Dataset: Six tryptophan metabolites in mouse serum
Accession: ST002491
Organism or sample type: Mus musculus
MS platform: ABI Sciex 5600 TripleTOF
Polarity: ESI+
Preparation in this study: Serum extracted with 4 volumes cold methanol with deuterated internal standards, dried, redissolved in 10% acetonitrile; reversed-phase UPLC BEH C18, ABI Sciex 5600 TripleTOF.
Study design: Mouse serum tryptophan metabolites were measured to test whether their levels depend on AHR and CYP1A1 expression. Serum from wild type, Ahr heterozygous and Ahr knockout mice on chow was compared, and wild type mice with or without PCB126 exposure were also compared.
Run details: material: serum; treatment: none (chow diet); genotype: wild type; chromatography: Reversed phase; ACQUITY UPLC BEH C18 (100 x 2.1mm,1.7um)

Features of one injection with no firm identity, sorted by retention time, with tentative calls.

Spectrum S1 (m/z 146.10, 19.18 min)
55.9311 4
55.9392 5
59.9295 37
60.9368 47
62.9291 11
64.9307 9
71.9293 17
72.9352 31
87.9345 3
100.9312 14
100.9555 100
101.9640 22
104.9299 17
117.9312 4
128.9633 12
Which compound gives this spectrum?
Reads as inorganic or metal-containing ion. Estimated probability 0.80.

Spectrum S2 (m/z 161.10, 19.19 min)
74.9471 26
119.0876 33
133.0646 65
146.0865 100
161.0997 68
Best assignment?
Reads as inorganic or metal-containing ion. A better scan would help confirm this. Estimated probability 0.78.

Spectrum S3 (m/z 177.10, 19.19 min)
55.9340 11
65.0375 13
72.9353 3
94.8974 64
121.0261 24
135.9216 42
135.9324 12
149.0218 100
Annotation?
Reads as inorganic or metal-containing ion. A better scan would help confirm this. Estimated probability 0.78.

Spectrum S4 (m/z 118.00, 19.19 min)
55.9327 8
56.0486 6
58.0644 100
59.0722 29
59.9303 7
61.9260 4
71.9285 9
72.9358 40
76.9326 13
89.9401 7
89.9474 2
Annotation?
Reads as inorganic or metal-containing ion. A better scan would help confirm this. Estimated probability 0.78.

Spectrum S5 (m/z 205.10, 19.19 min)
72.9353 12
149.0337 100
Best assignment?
Reads as inorganic or metal-containing ion. A better scan would help confirm this. Estimated probability 0.78.

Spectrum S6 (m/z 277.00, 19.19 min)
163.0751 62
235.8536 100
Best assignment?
Reads as inorganic or metal-containing ion. A better scan would help confirm this. Estimated probability 0.78.

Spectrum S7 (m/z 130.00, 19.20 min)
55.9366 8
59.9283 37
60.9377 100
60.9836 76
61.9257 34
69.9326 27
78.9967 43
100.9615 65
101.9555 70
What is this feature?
Reads as inorganic or metal-containing ion. A better scan would help confirm this. Estimated probability 0.78.

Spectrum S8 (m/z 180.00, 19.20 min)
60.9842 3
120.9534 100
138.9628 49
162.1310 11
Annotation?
Reads as inorganic or metal-containing ion. Estimated probability 0.80.

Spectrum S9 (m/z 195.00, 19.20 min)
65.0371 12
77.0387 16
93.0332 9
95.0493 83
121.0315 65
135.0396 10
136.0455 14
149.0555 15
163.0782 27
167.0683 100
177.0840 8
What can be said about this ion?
Not annotated.

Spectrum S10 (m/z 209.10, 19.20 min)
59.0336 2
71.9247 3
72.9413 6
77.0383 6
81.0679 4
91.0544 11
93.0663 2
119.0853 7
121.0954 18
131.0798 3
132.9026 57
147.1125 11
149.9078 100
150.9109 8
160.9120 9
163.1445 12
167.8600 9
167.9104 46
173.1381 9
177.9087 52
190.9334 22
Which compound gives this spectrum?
Reads as inorganic or metal-containing ion. Estimated probability 0.80.

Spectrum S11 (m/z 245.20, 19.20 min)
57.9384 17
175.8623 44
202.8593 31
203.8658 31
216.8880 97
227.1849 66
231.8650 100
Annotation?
Reads as inorganic or metal-containing ion. Estimated probability 0.80.

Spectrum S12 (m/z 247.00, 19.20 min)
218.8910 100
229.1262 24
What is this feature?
Reads as inorganic or metal-containing ion. A better scan would help confirm this. Estimated probability 0.78.

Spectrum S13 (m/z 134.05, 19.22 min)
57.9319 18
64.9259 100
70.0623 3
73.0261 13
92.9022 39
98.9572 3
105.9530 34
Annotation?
Reads as inorganic or metal-containing ion. Estimated probability 0.80.

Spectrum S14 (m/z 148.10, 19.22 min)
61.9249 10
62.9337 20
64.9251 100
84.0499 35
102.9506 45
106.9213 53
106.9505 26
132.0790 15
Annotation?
Reads as inorganic or metal-containing ion. A better scan would help confirm this. Estimated probability 0.78.

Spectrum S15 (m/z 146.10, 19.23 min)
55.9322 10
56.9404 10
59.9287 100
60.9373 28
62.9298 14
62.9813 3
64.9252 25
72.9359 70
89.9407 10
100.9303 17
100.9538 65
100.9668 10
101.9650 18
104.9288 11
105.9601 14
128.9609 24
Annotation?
Reads as inorganic or metal-containing ion. Estimated probability 0.80.

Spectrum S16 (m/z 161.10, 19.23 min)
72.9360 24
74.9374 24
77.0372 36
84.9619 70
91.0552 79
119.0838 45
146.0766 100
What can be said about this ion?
Reads as inorganic or metal-containing ion. A better scan would help confirm this. Estimated probability 0.78.

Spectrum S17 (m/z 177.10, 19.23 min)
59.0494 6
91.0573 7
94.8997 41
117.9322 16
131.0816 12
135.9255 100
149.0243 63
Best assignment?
Reads as inorganic or metal-containing ion. A better scan would help confirm this. Estimated probability 0.78.

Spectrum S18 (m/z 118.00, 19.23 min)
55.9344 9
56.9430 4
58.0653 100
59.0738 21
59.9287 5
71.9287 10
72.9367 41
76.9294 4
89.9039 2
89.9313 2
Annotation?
Reads as inorganic or metal-containing ion. A better scan would help confirm this. Estimated probability 0.78.

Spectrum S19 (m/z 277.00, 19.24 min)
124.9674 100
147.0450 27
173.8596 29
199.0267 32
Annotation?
Reads as inorganic or metal-containing ion. A better scan would help confirm this. Estimated probability 0.78.

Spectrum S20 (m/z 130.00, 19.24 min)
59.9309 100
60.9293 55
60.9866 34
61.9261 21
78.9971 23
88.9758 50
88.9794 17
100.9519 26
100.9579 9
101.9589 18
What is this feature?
Reads as inorganic or metal-containing ion. Estimated probability 0.80.

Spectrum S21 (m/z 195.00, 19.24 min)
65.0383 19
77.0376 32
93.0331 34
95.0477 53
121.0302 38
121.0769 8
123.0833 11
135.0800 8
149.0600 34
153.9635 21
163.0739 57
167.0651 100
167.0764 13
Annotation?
Unassigned.

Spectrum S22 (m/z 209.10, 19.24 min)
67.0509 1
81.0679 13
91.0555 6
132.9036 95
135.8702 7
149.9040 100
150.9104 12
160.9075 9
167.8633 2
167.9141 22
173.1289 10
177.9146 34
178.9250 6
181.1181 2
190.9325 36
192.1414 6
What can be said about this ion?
Reads as inorganic or metal-containing ion. Estimated probability 0.80.
